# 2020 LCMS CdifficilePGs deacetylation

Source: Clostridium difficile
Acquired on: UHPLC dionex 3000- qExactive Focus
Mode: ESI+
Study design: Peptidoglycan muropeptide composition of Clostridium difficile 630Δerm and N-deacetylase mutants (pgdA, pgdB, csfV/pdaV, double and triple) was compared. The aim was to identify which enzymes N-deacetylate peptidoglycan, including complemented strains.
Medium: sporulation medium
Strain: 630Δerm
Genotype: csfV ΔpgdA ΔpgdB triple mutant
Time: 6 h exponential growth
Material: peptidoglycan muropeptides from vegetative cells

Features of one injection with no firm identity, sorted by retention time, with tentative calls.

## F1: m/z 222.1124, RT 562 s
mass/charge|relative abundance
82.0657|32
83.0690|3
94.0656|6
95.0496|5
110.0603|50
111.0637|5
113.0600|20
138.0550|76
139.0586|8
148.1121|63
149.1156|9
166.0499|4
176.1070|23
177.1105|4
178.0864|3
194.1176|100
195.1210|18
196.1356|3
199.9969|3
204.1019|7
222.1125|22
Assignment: C12H16NO3+; most likely C12H15NO3 as [M+H]+. No structure assigned. Confidence 0.82.
Peaks:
  82.0657 C5H8N+
  94.0656 C6H8N+
  95.0496 C6H7O+
  110.0603 C6H8NO+
  113.0600 C6H9O2+
  138.0550 C7H8NO2+ (loss of C5H8O)
  148.1121 C10H14N+ (loss of C2H2O3)
  166.0499 C8H8NO3+ (loss of C4H8)
  176.1070 C11H14NO+ (loss of CH2O2)
  194.1176 C11H16NO2+ (loss of CO)
  204.1019 C12H14NO2+ (loss of H2O)
  222.1125 precursor

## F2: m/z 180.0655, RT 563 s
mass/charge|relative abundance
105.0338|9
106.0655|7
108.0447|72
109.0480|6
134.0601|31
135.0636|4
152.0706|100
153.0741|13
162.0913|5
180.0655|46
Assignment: C9H10NO3+; most likely C9H9NO3 as [M+H]+. No structure assigned. Confidence 0.90.
Peaks:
  105.0338 C7H5O+ (loss of C2H5NO2)
  106.0655 C7H8N+ (loss of C2H2O3)
  108.0447 C6H6NO+ (loss of C3H4O2)
  134.0601 C8H8NO+ (loss of CH2O2)
  152.0706 C8H10NO2+ (loss of CO)
  180.0655 precursor

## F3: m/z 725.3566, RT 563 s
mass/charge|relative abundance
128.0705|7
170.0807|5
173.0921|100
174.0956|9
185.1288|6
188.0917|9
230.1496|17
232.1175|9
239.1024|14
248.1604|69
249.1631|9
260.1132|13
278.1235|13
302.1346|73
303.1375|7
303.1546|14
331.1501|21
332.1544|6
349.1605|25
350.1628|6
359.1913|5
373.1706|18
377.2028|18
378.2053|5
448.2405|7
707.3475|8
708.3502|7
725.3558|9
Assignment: Low-mass fragments fit 173.0921 C7H13N2O3+, 128.0705 C6H10NO2+. Formula candidates: C36H49N6O10+, score 0.18.

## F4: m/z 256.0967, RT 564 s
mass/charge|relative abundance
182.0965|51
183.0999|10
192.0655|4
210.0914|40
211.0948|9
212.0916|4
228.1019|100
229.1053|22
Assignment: Ion formula probably C15H14NO3+. Confidence 0.77.
Peaks:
  182.0965 C13H12N+ (loss of C2H2O3)
  210.0914 C14H12NO+ (loss of CH2O2)
  228.1019 C14H14NO2+ (loss of CO)

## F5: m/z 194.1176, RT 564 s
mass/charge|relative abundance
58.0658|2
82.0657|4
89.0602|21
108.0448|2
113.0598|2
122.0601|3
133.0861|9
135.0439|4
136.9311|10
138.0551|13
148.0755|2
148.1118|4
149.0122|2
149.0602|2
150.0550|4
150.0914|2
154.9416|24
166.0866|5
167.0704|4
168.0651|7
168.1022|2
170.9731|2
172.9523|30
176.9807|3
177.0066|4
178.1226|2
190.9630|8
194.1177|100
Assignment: C11H16NO2+; most likely C11H15NO2 as [M+H]+. No structure assigned.

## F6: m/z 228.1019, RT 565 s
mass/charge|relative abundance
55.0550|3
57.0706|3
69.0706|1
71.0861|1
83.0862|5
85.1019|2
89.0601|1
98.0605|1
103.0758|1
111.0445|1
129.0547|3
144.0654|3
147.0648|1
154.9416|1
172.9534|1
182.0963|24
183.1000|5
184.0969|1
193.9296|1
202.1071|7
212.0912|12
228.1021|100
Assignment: C14H14NO2+; most likely C14H13NO2 as [M+H]+. No structure assigned.

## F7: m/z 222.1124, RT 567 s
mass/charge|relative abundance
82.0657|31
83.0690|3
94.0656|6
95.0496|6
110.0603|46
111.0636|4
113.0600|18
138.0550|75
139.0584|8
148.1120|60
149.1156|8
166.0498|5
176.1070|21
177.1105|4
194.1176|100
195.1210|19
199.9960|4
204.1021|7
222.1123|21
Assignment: C12H16NO3+; most likely C12H15NO3 as [M+H]+. No structure assigned. Confidence 0.82.
Peaks:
  82.0657 C5H8N+
  94.0656 C6H8N+
  95.0496 C6H7O+
  110.0603 C6H8NO+
  113.0600 C6H9O2+
  138.0550 C7H8NO2+ (loss of C5H8O)
  148.1120 C10H14N+ (loss of C2H2O3)
  166.0498 C8H8NO3+ (loss of C4H8)
  176.1070 C11H14NO+ (loss of CH2O2)
  194.1176 C11H16NO2+ (loss of CO)
  204.1021 C12H14NO2+ (loss of H2O)
  222.1123 precursor

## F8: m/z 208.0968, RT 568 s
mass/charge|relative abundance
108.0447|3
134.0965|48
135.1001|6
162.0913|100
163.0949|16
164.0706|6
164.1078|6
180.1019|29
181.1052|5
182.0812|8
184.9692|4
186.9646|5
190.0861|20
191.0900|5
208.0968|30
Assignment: C11H14NO3+; most likely C11H13NO3 as [M+H]+. No structure assigned. Confidence 0.77.
Peaks:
  134.0965 C9H12N+ (loss of C2H2O3)
  162.0913 C10H12NO+ (loss of CH2O2)
  164.0706 C9H10NO2+ (loss of C2H4O)
  164.1078 C10H14NO+ (loss of CO2)
  180.1019 C10H14NO2+ (loss of CO)
  182.0812 C9H12NO3+ (loss of C2H2)
  190.0861 C11H12NO2+ (loss of H2O)
  208.0968 precursor

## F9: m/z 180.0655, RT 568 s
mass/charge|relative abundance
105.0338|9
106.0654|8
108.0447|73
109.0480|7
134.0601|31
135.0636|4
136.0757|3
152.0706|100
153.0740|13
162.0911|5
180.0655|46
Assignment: C9H10NO3+; most likely C9H9NO3 as [M+H]+. No structure assigned. Confidence 0.90.
Peaks:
  105.0338 C7H5O+ (loss of C2H5NO2)
  106.0654 C7H8N+ (loss of C2H2O3)
  108.0447 C6H6NO+ (loss of C3H4O2)
  134.0601 C8H8NO+ (loss of CH2O2)
  152.0706 C8H10NO2+ (loss of CO)
  180.0655 precursor

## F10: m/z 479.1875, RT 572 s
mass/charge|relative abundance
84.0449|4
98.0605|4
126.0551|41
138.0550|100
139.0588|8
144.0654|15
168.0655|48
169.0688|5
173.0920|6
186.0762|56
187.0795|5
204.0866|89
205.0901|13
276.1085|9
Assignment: Low-mass fragments fit 173.0920 C7H13N2O3+, 168.0655 C8H10NO3+, 144.0654 C6H10NO3+, 138.0550 C7H8NO2+, 126.0551 C6H8NO2+. Formula candidates: C23H31N2O7S+, score 0.22.

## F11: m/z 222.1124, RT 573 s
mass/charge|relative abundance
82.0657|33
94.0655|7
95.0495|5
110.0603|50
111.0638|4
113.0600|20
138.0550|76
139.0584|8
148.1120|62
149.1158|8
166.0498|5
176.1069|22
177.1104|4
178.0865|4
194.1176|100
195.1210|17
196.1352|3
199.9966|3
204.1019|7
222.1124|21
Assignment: C12H16NO3+; most likely C12H15NO3 as [M+H]+. No structure assigned. Confidence 0.82.
Peaks:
  82.0657 C5H8N+
  94.0655 C6H8N+
  95.0495 C6H7O+
  110.0603 C6H8NO+
  113.0600 C6H9O2+
  138.0550 C7H8NO2+ (loss of C5H8O)
  148.1120 C10H14N+ (loss of C2H2O3)
  166.0498 C8H8NO3+ (loss of C4H8)
  176.1069 C11H14NO+ (loss of CH2O2)
  194.1176 C11H16NO2+ (loss of CO)
  204.1019 C12H14NO2+ (loss of H2O)
  222.1124 precursor

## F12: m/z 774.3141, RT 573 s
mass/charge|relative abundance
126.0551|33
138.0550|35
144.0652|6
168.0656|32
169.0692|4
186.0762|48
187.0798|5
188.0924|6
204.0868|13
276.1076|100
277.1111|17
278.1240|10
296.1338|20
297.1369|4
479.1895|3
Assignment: Low-mass fragments fit 168.0656 C8H10NO3+, 144.0652 C6H10NO3+, 138.0550 C7H8NO2+, 126.0551 C6H8NO2+.

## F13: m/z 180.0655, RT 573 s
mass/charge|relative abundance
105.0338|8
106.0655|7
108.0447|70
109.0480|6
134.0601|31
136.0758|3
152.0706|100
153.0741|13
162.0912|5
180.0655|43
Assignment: C9H10NO3+; most likely C9H9NO3 as [M+H]+. No structure assigned. Confidence 0.90.
Peaks:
  105.0338 C7H5O+ (loss of C2H5NO2)
  106.0655 C7H8N+ (loss of C2H2O3)
  108.0447 C6H6NO+ (loss of C3H4O2)
  134.0601 C8H8NO+ (loss of CH2O2)
  152.0706 C8H10NO2+ (loss of CO)
  180.0655 precursor

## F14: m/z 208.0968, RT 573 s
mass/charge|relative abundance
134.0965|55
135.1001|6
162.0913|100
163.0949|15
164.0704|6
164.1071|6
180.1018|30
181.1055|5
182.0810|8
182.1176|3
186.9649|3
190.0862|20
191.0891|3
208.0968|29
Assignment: C11H14NO3+; most likely C11H13NO3 as [M+H]+. No structure assigned. Confidence 0.77.
Peaks:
  134.0965 C9H12N+ (loss of C2H2O3)
  162.0913 C10H12NO+ (loss of CH2O2)
  164.0704 C9H10NO2+ (loss of C2H4O)
  164.1071 C10H14NO+ (loss of CO2)
  180.1018 C10H14NO2+ (loss of CO)
  182.0810 C9H12NO3+ (loss of C2H2)
  190.0862 C11H12NO2+ (loss of H2O)
  208.0968 precursor

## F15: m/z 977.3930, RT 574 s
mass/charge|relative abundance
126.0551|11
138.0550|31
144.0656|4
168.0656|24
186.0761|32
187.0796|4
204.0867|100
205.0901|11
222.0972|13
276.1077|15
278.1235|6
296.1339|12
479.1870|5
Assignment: Low-mass fragments fit 168.0656 C8H10NO3+, 138.0550 C7H8NO2+, 126.0551 C6H8NO2+.

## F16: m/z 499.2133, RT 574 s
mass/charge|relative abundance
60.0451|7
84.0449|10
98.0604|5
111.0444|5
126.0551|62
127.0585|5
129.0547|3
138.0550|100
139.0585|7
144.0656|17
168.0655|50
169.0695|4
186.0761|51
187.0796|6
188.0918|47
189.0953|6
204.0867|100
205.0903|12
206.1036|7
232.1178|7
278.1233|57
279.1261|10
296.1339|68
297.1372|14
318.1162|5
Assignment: Low-mass fragments fit 168.0655 C8H10NO3+, 144.0656 C6H10NO3+, 138.0550 C7H8NO2+, 126.0551 C6H8NO2+, 111.0444 C6H7O2+, 98.0604 C5H8NO+, 84.0449 C4H6NO+, 60.0451 C2H6NO+.

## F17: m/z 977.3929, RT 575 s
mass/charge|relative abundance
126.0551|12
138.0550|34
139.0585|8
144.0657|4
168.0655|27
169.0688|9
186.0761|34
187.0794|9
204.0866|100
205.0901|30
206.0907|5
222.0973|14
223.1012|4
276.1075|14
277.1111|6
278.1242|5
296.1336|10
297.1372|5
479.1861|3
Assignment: Low-mass fragments fit 168.0655 C8H10NO3+, 138.0550 C7H8NO2+, 126.0551 C6H8NO2+.

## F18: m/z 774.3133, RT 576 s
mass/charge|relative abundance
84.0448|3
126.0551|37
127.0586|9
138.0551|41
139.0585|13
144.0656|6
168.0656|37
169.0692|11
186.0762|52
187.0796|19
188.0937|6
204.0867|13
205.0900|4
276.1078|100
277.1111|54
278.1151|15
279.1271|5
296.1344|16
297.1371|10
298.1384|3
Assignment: Low-mass fragments fit 168.0656 C8H10NO3+, 144.0656 C6H10NO3+, 138.0551 C7H8NO2+, 126.0551 C6H8NO2+.

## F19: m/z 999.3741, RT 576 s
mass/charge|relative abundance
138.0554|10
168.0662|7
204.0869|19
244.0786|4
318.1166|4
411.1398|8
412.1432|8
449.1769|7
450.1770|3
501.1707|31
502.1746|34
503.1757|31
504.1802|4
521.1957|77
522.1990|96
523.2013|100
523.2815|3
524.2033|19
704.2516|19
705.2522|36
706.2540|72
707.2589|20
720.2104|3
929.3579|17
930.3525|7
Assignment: Low-mass fragments fit 168.0662 C8H10NO3+, 138.0554 C7H8NO2+.
